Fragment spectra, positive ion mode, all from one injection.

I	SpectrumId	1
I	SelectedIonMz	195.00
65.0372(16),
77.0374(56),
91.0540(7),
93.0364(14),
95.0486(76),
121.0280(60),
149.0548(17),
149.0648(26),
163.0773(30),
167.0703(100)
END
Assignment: Low-mass fragments fit 121.0280 C7H5O2+. Formula: undetermined. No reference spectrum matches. It comes off at 1113 s.

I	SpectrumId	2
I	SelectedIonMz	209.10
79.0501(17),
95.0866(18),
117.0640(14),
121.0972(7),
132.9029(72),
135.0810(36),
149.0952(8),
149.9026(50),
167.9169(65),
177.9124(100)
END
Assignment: Reads as inorganic or metal-containing ion. It comes off at 1113 s.

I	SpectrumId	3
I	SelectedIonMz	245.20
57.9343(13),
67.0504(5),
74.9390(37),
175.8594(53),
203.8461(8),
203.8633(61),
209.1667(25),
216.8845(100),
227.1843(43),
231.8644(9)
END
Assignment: Reads as inorganic or metal-containing ion. It comes off at 1113 s.

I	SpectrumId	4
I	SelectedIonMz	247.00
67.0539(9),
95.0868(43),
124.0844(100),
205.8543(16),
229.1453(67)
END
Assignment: Reads as inorganic or metal-containing ion. This scan alone may not settle the call. It comes off at 1113 s.

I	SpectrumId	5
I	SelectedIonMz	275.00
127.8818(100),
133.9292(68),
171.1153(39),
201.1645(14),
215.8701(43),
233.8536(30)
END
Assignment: Reads as inorganic or metal-containing ion. This scan alone may not settle the call. It comes off at 1114 s.

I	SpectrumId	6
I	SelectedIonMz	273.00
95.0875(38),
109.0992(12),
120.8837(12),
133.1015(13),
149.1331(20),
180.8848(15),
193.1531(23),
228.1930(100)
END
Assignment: Reads as inorganic or metal-containing ion. This scan alone may not settle the call. It comes off at 1114 s.

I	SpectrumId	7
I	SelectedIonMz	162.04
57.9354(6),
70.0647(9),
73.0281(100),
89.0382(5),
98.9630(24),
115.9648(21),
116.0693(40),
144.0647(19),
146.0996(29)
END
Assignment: Low-mass fragments fit 73.0281 C3H5O2+. Formula: undetermined. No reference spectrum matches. It comes off at 1114 s.

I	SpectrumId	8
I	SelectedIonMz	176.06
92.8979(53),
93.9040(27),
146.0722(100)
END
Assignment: Reads as inorganic or metal-containing ion. This scan alone may not settle the call. It comes off at 1114 s.

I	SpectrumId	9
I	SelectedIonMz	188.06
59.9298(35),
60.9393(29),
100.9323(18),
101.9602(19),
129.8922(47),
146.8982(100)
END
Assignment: Reads as inorganic or metal-containing ion. It comes off at 1114 s.

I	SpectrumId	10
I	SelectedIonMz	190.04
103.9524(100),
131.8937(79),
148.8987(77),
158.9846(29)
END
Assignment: Reads as inorganic or metal-containing ion. This scan alone may not settle the call. It comes off at 1114 s.

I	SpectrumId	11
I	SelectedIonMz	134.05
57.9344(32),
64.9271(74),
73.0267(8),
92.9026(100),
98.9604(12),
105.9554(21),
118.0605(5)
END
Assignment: Reads as inorganic or metal-containing ion. It comes off at 1114 s.

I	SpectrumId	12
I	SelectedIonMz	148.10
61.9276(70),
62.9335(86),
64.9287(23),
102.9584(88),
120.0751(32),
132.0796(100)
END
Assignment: Reads as inorganic or metal-containing ion. This scan alone may not settle the call. It comes off at 1114 s.

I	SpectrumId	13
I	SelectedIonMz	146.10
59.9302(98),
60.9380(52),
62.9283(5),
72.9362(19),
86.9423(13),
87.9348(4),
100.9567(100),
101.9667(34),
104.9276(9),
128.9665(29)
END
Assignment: Reads as inorganic or metal-containing ion. It comes off at 1115 s.

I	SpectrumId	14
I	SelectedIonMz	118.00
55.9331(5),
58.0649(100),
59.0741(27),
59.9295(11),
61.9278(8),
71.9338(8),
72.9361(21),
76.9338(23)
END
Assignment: Reads as inorganic or metal-containing ion. This scan alone may not settle the call. It comes off at 1115 s.

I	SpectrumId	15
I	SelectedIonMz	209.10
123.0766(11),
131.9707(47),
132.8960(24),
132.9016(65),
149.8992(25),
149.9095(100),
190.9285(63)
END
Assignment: Reads as inorganic or metal-containing ion. This scan alone may not settle the call. It comes off at 1116 s.

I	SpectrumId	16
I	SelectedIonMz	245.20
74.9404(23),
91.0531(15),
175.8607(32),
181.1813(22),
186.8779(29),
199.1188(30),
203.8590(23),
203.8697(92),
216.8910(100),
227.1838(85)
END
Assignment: Reads as inorganic or metal-containing ion. This scan alone may not settle the call. It comes off at 1116 s.

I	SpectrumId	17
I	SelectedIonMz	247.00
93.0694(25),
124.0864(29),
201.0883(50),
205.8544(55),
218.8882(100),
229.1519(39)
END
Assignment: Reads as inorganic or metal-containing ion. This scan alone may not settle the call. It comes off at 1116 s.

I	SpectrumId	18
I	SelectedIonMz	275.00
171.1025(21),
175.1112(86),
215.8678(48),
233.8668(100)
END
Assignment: Reads as inorganic or metal-containing ion. This scan alone may not settle the call. It comes off at 1116 s.

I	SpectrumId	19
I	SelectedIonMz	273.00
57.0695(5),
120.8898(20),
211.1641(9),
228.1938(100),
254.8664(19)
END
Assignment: Reads as inorganic or metal-containing ion. This scan alone may not settle the call. It comes off at 1116 s.

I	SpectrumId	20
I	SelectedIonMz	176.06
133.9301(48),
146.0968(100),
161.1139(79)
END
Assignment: Reads as inorganic or metal-containing ion. This scan alone may not settle the call. It comes off at 1117 s.

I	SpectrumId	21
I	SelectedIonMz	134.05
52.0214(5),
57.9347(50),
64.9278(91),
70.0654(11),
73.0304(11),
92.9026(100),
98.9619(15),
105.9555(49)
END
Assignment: Reads as inorganic or metal-containing ion. It comes off at 1117 s.

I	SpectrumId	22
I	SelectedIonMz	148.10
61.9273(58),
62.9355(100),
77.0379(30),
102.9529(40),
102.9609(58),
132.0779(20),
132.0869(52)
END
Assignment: Reads as inorganic or metal-containing ion. This scan alone may not settle the call. It comes off at 1117 s.

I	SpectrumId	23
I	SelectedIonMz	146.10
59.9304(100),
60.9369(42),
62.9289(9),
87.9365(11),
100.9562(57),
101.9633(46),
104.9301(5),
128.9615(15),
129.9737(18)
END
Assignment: Reads as inorganic or metal-containing ion. It comes off at 1117 s.

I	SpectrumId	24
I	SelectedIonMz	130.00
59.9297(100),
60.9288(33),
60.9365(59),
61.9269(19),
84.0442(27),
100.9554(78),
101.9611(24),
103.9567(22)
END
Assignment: Reads as inorganic or metal-containing ion. It comes off at 1118 s.

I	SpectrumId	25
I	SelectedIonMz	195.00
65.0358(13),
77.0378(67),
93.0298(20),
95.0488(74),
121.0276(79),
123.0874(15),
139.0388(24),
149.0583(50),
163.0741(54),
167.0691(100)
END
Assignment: Formula: undetermined. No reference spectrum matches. It comes off at 1118 s.

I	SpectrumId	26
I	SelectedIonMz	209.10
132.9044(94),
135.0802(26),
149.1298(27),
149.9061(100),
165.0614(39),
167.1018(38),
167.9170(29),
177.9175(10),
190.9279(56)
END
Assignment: Reads as inorganic or metal-containing ion. It comes off at 1118 s.

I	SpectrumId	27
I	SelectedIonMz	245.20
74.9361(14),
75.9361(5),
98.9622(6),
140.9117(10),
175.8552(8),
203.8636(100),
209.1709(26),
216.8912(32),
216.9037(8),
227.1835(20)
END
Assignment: Reads as inorganic or metal-containing ion. It comes off at 1118 s.

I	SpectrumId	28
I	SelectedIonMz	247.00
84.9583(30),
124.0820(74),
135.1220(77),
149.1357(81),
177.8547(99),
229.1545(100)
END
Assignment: Reads as inorganic or metal-containing ion. This scan alone may not settle the call. It comes off at 1119 s.

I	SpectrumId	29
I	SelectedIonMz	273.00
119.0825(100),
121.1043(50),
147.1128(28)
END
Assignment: Reads as inorganic or metal-containing ion. This scan alone may not settle the call. It comes off at 1119 s.

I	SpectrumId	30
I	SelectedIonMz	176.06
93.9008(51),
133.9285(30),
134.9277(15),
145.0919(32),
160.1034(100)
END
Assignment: Reads as inorganic or metal-containing ion. This scan alone may not settle the call. It comes off at 1119 s.

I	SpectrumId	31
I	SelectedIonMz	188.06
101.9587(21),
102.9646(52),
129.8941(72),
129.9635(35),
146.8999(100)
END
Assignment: Reads as inorganic or metal-containing ion. This scan alone may not settle the call. It comes off at 1119 s.

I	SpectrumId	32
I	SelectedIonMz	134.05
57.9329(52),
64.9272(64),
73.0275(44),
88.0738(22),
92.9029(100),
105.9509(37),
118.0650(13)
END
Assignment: Reads as inorganic or metal-containing ion. This scan alone may not settle the call. It comes off at 1120 s.

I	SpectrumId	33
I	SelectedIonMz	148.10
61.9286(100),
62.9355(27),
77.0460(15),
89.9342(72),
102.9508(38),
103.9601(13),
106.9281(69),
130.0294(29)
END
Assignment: Reads as inorganic or metal-containing ion. This scan alone may not settle the call. It comes off at 1120 s.

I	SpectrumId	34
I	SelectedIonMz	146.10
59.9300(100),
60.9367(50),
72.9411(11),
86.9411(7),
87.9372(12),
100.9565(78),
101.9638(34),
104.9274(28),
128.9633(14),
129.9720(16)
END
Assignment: Reads as inorganic or metal-containing ion. It comes off at 1120 s.

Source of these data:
Species: Mus musculus
MS platform: ABI Sciex 5600 TripleTOF
Study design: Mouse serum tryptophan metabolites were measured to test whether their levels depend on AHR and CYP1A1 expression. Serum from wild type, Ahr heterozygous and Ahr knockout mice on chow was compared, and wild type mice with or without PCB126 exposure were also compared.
Material: serum
Treatment: none (chow diet)
Genotype: Ahr knockout (Ahr-/-)
Sample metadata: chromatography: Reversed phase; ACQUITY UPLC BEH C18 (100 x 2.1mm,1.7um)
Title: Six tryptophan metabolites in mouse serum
